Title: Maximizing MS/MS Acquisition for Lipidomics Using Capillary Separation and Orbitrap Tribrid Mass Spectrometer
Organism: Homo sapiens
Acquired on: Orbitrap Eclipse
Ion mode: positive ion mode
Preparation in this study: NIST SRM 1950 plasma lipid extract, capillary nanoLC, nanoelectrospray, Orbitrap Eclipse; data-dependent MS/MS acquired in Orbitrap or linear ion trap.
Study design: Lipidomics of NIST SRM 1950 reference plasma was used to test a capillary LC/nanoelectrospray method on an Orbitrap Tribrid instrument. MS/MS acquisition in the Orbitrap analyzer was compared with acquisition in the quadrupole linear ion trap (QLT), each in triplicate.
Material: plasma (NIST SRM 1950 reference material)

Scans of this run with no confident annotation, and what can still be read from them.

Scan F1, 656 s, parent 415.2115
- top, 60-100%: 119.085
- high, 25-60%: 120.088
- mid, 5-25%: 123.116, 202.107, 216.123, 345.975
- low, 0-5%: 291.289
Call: Ion formula probably C24H31O6+. Estimated probability 0.71.
Peak formulas, by exact mass: 119.085: C9H11+; 123.116: C9H15+
Chance of each structure for C24H32O7 [M+H-H2O]+: Schizandrin, COc1cc2c(c(OC)c1OC)-c1c(cc(OC)c(OC)c1OC)CC(C)(O)C(C)C2, p=0.23; something else, p=0.77

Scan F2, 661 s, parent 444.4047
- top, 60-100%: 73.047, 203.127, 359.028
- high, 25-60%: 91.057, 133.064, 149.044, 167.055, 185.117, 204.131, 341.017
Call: Likely formula C26H50O4 ([M+NH4]+, ion C26H54NO4+). Some main peaks are unassigned, so the spectrum may be mixed.

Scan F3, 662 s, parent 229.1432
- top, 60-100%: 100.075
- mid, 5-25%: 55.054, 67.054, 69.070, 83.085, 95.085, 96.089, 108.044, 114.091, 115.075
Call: Ion formula probably C12H21O4+. This ion alone may not settle the call. Some main peaks are unassigned, so the spectrum may be mixed.

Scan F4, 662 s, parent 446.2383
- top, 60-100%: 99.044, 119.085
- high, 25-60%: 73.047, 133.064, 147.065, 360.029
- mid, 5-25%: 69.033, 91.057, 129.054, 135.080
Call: Likely formula C21H32O9 ([M+NH4]+, ion C21H36NO9+). Estimated probability 0.73.
Peak formulas, by exact mass: 69.033: C4H5O+; 99.044: C5H7O2+; 119.085: C9H11+; 129.054: C6H9O3+; 133.064: C9H9O+; 135.080: C9H11O+; 147.065: C6H11O4+

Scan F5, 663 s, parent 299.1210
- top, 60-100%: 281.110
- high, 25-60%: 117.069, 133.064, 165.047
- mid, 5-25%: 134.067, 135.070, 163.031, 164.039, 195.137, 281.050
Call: Mass differences fit H2O to 281.110. Low-mass fragments fit 117.069 C9H9+.

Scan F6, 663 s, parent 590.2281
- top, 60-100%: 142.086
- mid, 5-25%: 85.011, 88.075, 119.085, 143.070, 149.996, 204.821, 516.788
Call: Low-mass fragments fit 142.086 C7H12NO2+, 119.085 C9H11+, 88.075 C4H10NO+.

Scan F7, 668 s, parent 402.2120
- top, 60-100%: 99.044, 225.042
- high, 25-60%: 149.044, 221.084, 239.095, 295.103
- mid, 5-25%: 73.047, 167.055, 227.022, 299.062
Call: Reads as siloxane background ion. Estimated probability 0.95.

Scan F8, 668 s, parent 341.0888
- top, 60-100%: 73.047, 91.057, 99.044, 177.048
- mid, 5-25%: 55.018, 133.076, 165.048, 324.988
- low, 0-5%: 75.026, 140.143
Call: Low-mass fragments fit 133.076 C8H9N2+, 99.044 C5H7O2+, 55.018 C3H3O+.

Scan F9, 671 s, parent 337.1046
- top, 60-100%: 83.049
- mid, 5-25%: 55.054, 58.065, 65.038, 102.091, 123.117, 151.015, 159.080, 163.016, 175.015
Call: Low-mass fragments fit 123.117 C9H15+, 102.091 C5H12NO+, 83.049 C5H7O+, 65.038 C5H5+, 58.065 C3H8N+, 55.054 C4H7+.

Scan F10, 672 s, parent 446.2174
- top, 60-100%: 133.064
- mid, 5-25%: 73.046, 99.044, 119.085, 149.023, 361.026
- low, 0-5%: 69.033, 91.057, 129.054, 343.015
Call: Likely formula C24H28O7 ([M+NH4]+, ion C24H32NO7+). Estimated probability 0.82.
Peak formulas, by exact mass: 99.044: C5H7O2+; 119.085: C9H11+; 133.064: C9H9O+; 149.023: C8H5O3+

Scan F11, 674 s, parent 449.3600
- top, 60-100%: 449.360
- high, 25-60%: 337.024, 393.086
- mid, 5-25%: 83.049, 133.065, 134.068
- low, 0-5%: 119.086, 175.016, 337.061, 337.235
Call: Ion formula probably C26H50NaO4+. Some main peaks are unassigned, so the spectrum may be mixed.

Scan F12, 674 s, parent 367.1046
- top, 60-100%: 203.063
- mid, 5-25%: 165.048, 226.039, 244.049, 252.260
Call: Ion formula probably C19H19N4S2+. Estimated probability 0.59.
Peak formulas, by exact mass: 165.048: C8H9N2S+; 203.063: C11H11N2S+ (loss of C8H8N2S)

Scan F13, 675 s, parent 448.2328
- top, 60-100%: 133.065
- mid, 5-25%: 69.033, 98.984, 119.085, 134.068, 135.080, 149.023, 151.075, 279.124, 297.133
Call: Likely formula C24H30O7 ([M+NH4]+, ion C24H34NO7+). Estimated probability 0.87.
Peak formulas, by exact mass: 69.033: C4H5O+; 119.085: C9H11+; 133.065: C9H9O+; 135.080: C9H11O+; 149.023: C8H5O3+; 151.075: C9H11O2+; 297.133: C15H21O6+ (loss of C9H13NO)

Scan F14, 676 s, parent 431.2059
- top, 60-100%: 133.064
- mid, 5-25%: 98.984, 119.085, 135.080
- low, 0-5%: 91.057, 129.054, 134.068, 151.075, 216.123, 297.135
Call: Likely formula C24H30O7 ([M+H]+, ion C24H31O7+). Likely class: Benzene and substituted derivatives. Estimated probability 0.88.
Peak formulas, by exact mass: 119.085: C9H11+; 133.064: C9H9O+; 135.080: C9H11O+

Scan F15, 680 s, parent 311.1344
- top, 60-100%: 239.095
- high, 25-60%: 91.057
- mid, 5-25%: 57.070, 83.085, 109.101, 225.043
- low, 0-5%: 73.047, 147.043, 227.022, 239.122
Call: Reads as siloxane background ion. A better scan would help confirm this. Estimated probability 0.93.

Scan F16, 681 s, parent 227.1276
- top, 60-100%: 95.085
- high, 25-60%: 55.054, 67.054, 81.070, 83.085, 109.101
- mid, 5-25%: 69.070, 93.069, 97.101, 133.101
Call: Likely formula C12H18O4 ([M+H]+, ion C12H19O4+). Estimated probability 0.86.
Peak formulas, by exact mass: 55.054: C4H7+ (loss of C8H12O4); 67.054: C5H7+ (loss of C7H12O4); 69.070: C5H9+ (loss of C7H10O4); 81.070: C6H9+ (loss of C6H10O4); 83.085: C6H11+ (loss of C6H8O4); 93.069: C7H9+ (loss of C5H10O4); 95.085: C7H11+ (loss of C5H8O4); 97.101: C7H13+ (loss of C5H6O4); 109.101: C8H13+ (loss of C4H6O4); 133.101: C10H13+ (loss of C2H6O4)

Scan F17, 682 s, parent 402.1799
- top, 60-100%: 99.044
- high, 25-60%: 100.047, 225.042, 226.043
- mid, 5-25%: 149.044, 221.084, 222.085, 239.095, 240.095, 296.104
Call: Low-mass fragments fit 149.044 C5H9O5+, 99.044 C5H7O2+.

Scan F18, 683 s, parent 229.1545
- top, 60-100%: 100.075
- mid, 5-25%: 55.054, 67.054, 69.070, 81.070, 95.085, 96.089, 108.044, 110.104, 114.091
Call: Ion formula probably C11H21N2O3+. Estimated probability 0.81.
Peak formulas, by exact mass: 55.054: C4H7+ (loss of C7H14N2O3); 67.054: C5H7+ (loss of C6H14N2O3); 69.070: C5H9+ (loss of C6H12N2O3); 81.070: C6H9+ (loss of C5H12N2O3); 95.085: C7H11+ (loss of C4H10N2O3); 100.075: C5H10NO+ (loss of C6H11NO2); 108.044: C6H6NO+ (loss of C5H15NO2); 114.091: C6H12NO+ (loss of C5H9NO2)

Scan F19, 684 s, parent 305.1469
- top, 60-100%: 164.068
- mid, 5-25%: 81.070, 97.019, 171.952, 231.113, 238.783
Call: Ion formula probably C14H22N2NaO4+. Estimated probability 0.71.
Peak formulas, by exact mass: 81.070: C6H9+; 164.068: C7H11NNaO2+ (loss of C7H11NO2); 231.113: C13H15N2O2+ (loss of CH7NaO2)

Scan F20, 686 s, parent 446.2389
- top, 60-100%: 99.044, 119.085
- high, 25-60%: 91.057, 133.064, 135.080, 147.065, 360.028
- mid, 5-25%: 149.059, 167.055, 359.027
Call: Likely formula C21H32O9 ([M+NH4]+, ion C21H36NO9+). Estimated probability 0.72.
Peak formulas, by exact mass: 99.044: C5H7O2+; 119.085: C9H11+; 133.064: C9H9O+; 135.080: C9H11O+; 147.065: C6H11O4+; 149.059: C9H9O2+; 167.055: C5H11O6+

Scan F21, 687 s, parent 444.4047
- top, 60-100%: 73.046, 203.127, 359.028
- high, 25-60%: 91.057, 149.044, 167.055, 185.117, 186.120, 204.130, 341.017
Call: Likely formula C26H50O4 ([M+NH4]+, ion C26H54NO4+). Some main peaks are unassigned, so the spectrum may be mixed.

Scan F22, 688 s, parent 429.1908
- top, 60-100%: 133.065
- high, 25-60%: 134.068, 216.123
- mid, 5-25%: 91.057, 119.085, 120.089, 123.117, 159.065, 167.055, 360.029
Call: Ion formula probably C24H29O7+. This ion alone may not settle the call. Estimated probability 0.79.
Peak formulas, by exact mass: 119.085: C9H11+; 123.117: C9H15+; 133.065: C9H9O+; 159.065: C7H11O4+; 167.055: C5H11O6+

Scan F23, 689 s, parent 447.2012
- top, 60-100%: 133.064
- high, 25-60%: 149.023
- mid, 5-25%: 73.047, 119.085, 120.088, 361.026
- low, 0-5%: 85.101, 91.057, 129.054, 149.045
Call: Likely formula C24H30O8 ([M+H]+, ion C24H31O8+). Estimated probability 0.83.
Peak formulas, by exact mass: 119.085: C9H11+; 133.064: C9H9O+; 149.023: C8H5O3+

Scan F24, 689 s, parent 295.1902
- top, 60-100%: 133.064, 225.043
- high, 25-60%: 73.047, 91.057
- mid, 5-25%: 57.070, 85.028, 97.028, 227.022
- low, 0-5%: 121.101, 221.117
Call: Reads as siloxane background ion. A better scan would help confirm this. Estimated probability 0.93.

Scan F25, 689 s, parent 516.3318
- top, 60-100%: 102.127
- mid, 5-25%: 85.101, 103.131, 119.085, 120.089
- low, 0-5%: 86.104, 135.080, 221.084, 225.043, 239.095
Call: Low-mass fragments fit 119.085 C9H11+, 102.127 C6H16N+, 85.101 C6H13+.

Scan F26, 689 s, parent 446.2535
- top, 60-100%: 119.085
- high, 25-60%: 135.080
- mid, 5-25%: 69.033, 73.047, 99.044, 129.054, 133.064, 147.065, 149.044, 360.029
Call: Likely formula C25H32O6 ([M+NH4]+, ion C25H36NO6+). Estimated probability 0.86.
Peak formulas, by exact mass: 69.033: C4H5O+; 99.044: C5H7O2+; 119.085: C9H11+; 129.054: C6H9O3+; 133.064: C9H9O+; 135.080: C9H11O+; 147.065: C6H11O4+; 149.044: C5H9O5+
Chance of each structure for C25H32O6 [M+NH4]+: Cc1ccc(C2OC(C(O)CO)C3OC(c4ccc(C)c(C)c4)OC(C)C3O2)cc1C, p=0.13; Cc1ccc(C2OC3COC(c4ccc(C(C)C)cc4)OC3C(C(O)CO)O2)cc1C, p=0.09; Cc1ccc(C2OCC3OC(c4ccc(C(C)C)cc4)OC(C(O)CO)C3O2)cc1C, p=0.05; something else, p=0.73

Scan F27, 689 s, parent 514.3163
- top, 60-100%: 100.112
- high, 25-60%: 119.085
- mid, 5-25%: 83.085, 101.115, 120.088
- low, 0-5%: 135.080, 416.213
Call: Ion formula probably C30H44NO6+. Estimated probability 0.81.
Peak formulas, by exact mass: 83.085: C6H11+; 100.112: C6H14N+; 119.085: C9H11+

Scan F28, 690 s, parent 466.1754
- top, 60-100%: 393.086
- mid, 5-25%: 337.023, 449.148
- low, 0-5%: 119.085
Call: Mass differences fit NH3 to 449.148. Ranked ion formulas (unconfirmed): C28H24N3O4+ 0.43.

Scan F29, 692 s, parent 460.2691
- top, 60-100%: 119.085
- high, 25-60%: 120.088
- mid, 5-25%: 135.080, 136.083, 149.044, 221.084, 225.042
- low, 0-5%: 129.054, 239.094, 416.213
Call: Low-mass fragments fit 149.044 C5H9O5+, 135.080 C9H11O+, 119.085 C9H11+.

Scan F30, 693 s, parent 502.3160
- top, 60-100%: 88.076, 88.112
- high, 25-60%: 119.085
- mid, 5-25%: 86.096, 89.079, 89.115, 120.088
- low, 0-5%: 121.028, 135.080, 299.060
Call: Low-mass fragments fit 119.085 C9H11+, 88.112 C5H14N+, 88.076 C4H10NO+, 86.096 C5H12N+.
